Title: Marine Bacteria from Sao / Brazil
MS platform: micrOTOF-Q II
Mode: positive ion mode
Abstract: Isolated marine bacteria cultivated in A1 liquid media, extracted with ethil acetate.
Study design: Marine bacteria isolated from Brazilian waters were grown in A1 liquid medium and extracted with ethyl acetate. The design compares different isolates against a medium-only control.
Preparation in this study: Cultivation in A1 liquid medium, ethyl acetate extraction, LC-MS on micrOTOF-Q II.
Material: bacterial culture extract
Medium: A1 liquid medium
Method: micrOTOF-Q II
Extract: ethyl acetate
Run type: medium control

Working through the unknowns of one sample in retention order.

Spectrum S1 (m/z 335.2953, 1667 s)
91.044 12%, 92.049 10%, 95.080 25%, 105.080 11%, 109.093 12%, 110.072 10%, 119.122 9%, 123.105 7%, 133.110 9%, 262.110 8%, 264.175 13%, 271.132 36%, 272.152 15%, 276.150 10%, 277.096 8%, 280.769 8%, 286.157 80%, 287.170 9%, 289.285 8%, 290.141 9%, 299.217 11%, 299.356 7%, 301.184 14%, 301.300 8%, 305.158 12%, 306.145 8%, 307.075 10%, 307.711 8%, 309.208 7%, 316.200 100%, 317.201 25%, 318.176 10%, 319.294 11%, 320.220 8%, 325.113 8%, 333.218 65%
The ion is C22H39O2+. Another ion of the same compound would help confirm this. Some main peaks are unassigned, so the spectrum may be mixed.

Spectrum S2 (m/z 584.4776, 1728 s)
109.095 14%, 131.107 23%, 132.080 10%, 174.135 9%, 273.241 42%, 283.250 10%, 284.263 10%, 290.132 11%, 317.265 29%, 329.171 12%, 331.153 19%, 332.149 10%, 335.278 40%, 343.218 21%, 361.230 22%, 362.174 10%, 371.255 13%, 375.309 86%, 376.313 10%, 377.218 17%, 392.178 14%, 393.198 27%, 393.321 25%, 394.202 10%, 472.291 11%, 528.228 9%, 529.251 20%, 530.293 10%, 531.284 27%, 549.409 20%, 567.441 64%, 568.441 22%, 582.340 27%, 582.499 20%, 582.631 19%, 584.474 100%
Mass differences fit NH3 to 567.441. By mass alone: 132.080 C9H10N+, 131.107 C7H15O2+.

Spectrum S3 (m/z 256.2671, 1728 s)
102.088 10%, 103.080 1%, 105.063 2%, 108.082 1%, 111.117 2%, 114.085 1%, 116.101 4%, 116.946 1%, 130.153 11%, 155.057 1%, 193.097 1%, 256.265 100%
Not annotated.

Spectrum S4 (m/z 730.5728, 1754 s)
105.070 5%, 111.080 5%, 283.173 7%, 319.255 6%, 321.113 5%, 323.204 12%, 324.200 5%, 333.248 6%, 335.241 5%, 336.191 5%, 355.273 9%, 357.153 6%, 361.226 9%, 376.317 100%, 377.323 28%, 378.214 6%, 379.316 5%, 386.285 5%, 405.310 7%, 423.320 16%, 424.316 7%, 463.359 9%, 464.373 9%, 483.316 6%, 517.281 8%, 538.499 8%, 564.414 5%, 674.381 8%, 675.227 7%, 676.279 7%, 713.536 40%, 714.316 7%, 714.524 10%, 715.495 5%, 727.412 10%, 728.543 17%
Mass differences fit NH3 to 713.536. By mass alone: 105.070 C8H9+.

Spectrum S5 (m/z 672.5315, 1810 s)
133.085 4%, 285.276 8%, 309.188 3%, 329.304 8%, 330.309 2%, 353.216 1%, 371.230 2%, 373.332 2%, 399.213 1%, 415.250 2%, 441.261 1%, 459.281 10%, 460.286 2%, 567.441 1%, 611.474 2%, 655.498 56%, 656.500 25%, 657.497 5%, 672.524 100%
Tentatively CCCCCCCCCCCCCCOCCOCCOCCOCCOCCOCCOCCOCCOCCOCCO or a related isomer (C34H70O11, [M+NH4]+). Estimated probability 0.54.
Ranked candidates for C34H70O11 [M+NH4]+: CCCCCCCCCCCCCCOCCOCCOCCOCCOCCOCCOCCOCCOCCOCCO, p=0.54; not listed, p=0.46
Peak formulas, by exact mass: 133.085 C6H13O3+; 285.276 C18H37O2+; 309.188 C14H29O7+; 329.304 C20H41O3+; 459.281 C20H43O11+; 655.498 C34H71O11+ (loss of NH3); 672.524 C34H74NO11+ precursor

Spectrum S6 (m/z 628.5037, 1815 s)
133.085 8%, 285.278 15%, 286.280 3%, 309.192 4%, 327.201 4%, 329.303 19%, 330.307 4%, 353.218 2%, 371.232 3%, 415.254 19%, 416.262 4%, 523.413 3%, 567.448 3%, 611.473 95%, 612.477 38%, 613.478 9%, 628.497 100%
Tentatively CCCCCCCCCCCCCCOCCOCCOCCOCCOCCOCCOCCOCCOCCO or a related isomer (C32H66O10, [M+NH4]+). Estimated probability 0.53.
Ranked candidates for C32H66O10 [M+NH4]+: CCCCCCCCCCCCCCOCCOCCOCCOCCOCCOCCOCCOCCOCCO, p=0.53; not listed, p=0.47
Peak formulas, by exact mass: 133.085 C6H13O3+; 285.278 C18H37O2+; 327.201 C14H31O8+; 329.303 C20H41O3+; 415.254 C18H39O10+; 611.473 C32H67O10+ (loss of NH3); 628.497 C32H70NO10+ precursor

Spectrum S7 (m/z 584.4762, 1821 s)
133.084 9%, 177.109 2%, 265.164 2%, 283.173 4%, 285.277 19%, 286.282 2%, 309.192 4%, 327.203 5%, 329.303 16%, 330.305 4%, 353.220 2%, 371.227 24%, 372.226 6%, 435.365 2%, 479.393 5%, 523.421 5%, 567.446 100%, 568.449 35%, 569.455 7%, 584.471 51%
Tentatively CCCCCCCCCCCCCCOCCOCCOCCOCCOCCOCCOCCOCCO or a related isomer (C30H62O9, [M+NH4]+). Estimated probability 0.56.
Ranked candidates for C30H62O9 [M+NH4]+: CCCCCCCCCCCCCCOCCOCCOCCOCCOCCOCCOCCOCCO, p=0.56; not listed, p=0.44
Peak formulas, by exact mass: 133.084 C6H13O3+; 285.277 C18H37O2+; 371.227 C16H35O9+; 479.393 C26H55O7+ (loss of C4H11NO2); 523.421 C28H59O8+ (loss of C2H7NO); 567.446 C30H63O9+ (loss of NH3); 584.471 C30H66NO9+ precursor

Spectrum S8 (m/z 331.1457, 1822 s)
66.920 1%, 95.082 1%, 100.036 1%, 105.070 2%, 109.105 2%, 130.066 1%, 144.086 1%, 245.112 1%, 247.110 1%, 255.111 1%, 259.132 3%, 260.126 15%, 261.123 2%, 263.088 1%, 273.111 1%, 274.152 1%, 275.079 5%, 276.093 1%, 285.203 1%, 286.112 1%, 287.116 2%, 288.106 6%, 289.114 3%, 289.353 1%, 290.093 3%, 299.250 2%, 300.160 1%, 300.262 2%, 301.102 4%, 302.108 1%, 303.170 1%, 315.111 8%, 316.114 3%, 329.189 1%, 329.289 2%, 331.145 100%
Ion formula probably C21H19N2O2+.
